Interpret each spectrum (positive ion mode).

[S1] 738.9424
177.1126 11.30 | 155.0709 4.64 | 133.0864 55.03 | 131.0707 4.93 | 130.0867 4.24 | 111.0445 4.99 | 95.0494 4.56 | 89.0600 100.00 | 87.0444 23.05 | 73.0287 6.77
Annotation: Reads as multiply charged ion. Another ion of the same compound would help confirm this. (p = 0.90) The spectrum may be mixed. Eluted at 1.3 min. Collision energy 27.5.

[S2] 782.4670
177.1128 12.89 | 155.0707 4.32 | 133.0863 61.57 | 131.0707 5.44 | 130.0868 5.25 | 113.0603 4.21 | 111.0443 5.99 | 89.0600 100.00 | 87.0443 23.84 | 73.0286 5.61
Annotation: Reads as multiply charged ion. Another ion of the same compound would help confirm this. (p = 0.90) The spectrum may be mixed. Eluted at 1.3 min. Collision energy 27.5.

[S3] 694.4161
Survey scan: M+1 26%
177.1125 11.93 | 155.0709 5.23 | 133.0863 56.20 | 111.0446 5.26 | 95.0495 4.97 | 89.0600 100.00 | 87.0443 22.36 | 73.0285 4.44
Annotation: Reads as multiply charged ion. Another ion of the same compound would help confirm this. (p = 0.90). Eluted at 1.3 min. Collision energy 27.5.

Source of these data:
Instrument: Thermo Q Exactive Orbitrap
Sample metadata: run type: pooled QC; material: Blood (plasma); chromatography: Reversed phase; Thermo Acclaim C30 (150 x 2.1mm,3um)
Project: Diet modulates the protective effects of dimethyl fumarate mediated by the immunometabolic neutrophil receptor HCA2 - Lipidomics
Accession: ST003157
